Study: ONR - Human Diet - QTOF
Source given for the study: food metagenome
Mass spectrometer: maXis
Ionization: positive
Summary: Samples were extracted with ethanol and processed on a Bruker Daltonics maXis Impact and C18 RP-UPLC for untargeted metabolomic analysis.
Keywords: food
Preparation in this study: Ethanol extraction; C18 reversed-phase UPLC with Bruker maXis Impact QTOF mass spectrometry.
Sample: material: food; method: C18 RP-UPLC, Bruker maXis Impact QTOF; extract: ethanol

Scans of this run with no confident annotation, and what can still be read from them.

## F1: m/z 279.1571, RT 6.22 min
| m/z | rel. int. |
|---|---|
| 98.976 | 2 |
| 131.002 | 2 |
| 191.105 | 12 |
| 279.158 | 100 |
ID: Tentative composition C14H24NaO4+.
Peak assignments: 191.105 C10H16NaO2+ loss of C4H8O2 | 279.158 precursor

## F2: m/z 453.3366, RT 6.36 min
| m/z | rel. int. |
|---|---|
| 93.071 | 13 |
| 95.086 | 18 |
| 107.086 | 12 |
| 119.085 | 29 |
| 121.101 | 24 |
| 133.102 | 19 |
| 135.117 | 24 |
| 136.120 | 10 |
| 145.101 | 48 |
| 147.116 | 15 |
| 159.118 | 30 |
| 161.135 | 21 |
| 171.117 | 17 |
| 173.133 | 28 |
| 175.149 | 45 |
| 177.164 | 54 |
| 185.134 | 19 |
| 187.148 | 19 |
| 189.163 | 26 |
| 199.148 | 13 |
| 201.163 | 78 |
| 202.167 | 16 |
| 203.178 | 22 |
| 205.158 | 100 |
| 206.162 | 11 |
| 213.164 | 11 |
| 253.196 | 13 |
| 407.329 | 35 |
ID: [M+H-H2O]+ of C30H46O4; a weak lead is C=C(C)C1CCC2(C(=O)O)CCC3(C)C(CCC4C5(C)CCC(=O)C(C)(C)C5C(O)CC43C)C12 or something close to it. Class: Prenol lipids.
Structure candidates, most likely first: C=C(C)C1CCC2(C(=O)O)CCC3(C)C(CCC4C5(C)CCC(=O)C(C)(C)C5C(O)CC43C)C12 as [M+H-H2O]+ 33% | CC(C)C1C2CC3(CCC4(C)C(=CCC5C6(C)CCC(=O)C(C)(C)C6CCC54C)C13)C(=O)O2 as [M+H]+ 4% | other 63%
Peak assignments: 93.071 C7H9+ | 95.086 C7H11+ | 107.086 C8H11+ | 119.085 C9H11+ | 121.101 C9H13+ | 133.102 C10H13+ | 135.117 C10H15+ | 145.101 C11H13+ | 147.116 C11H15+ | 159.118 C12H15+ | 171.117 C13H15+ | 173.133 C13H17+ | 175.149 C13H19+ | 177.164 C13H21+ | 187.148 C14H19+ | 199.148 C15H19+ | 205.158 C14H21O+ | 213.164 C16H21+

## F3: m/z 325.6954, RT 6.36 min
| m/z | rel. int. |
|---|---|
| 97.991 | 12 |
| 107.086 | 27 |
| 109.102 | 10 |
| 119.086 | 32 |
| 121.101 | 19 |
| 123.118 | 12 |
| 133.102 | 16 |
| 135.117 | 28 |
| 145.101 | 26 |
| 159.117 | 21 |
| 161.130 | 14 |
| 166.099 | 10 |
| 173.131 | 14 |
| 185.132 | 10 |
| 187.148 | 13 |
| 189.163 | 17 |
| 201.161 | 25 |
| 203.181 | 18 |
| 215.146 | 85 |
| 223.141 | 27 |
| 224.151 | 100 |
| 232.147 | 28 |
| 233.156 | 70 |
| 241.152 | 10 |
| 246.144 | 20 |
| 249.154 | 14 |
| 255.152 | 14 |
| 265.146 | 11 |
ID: By mass alone: 121.101 C9H13+, 119.086 C9H11+, 107.086 C8H11+. No confident formula. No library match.

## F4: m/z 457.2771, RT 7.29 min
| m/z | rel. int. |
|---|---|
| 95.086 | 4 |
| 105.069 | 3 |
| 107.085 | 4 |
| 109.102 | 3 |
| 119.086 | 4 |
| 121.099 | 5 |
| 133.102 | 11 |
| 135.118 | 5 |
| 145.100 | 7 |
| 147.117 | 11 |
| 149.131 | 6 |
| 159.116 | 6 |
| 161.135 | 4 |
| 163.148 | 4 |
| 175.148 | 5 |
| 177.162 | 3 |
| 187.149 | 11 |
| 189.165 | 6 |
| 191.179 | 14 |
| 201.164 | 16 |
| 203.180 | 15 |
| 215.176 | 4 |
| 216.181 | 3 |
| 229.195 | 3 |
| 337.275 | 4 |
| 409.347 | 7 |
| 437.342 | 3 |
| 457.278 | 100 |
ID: Tentative composition C28H41O3S+.
Peak assignments: 95.086 C7H11+ | 107.085 C8H11+ | 109.102 C8H13+ | 119.086 C9H11+ | 133.102 C10H13+ | 135.118 C10H15+ | 147.117 C11H15+ | 163.148 C12H19+ | 175.148 C13H19+ | 187.149 C14H19+ | 189.165 C14H21+ | 191.179 C14H23+ | 201.164 C15H21+ | 203.180 C15H23+ | 229.195 C17H25+ | 337.275 C21H37O3+ | 457.278 precursor

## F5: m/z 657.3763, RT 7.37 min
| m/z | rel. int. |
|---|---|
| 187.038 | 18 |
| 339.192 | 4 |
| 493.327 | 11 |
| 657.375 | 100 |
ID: Ion C39H54NaO7+, likely [M+Na]+ of C39H54O7; structure open.
Peak assignments: 187.038 C11H7O3+ | 657.375 precursor

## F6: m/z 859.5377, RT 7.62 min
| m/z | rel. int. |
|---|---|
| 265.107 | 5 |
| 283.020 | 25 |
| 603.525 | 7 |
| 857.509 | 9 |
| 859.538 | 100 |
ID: Tentative composition C45H80O13P+. A better scan would help confirm this.

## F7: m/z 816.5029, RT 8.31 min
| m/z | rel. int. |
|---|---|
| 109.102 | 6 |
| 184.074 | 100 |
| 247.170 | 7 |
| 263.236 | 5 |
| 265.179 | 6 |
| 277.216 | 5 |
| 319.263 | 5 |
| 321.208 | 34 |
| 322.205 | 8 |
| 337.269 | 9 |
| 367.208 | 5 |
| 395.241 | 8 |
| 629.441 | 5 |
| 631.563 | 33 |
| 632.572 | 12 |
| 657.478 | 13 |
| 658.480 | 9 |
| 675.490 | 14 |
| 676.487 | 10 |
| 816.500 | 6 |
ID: Tentative composition C42H75NO12P+.
Peak assignments: 109.102 C8H13+ | 184.074 C5H15NO4P+ | 247.170 C16H23O2+ | 277.216 C18H29O2+ | 319.263 C21H35O2+ | 321.208 C19H29O4+ | 658.480 C36H69NO7P+ | 816.500 precursor

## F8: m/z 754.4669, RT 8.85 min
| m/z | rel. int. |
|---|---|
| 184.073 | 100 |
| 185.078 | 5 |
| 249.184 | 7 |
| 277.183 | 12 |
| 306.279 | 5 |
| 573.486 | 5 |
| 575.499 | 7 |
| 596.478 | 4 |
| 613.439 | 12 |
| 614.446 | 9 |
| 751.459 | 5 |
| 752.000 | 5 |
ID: Probably PS 34:5, C40H68NO10P, as [M+H]+.
Peak assignments: 184.073 C5H15NO4P+ | 277.183 C20H23N+• | 306.279 C20H36NO+ | 613.439 C38H62O4P+

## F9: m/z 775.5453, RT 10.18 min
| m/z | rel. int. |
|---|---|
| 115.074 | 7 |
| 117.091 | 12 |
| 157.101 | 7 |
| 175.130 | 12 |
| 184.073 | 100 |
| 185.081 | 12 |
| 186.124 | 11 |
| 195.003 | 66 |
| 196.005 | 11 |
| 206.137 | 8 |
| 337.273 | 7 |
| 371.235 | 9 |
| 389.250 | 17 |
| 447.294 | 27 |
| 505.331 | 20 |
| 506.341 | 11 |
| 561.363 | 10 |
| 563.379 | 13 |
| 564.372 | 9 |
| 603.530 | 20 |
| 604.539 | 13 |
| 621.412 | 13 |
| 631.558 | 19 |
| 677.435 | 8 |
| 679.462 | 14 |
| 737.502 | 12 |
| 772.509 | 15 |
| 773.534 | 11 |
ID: By mass alone: 157.101 C12H13+, 117.091 C6H13O2+. No confident formula. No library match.

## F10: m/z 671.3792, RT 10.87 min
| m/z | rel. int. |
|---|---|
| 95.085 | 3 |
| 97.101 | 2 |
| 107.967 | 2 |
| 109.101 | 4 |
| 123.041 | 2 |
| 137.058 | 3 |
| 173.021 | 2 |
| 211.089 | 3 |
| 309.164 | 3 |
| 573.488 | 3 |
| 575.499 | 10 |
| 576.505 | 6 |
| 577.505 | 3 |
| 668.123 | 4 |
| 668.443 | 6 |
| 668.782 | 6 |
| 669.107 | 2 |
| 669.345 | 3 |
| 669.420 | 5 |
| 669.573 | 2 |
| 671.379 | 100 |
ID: By mass alone: 109.101 C8H13+, 97.101 C7H13+. No confident formula. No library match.

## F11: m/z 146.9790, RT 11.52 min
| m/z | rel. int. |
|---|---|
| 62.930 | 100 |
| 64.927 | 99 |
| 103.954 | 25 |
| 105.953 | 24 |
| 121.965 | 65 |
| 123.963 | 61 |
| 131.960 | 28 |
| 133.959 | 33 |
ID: Likely inorganic or metal-containing ion.
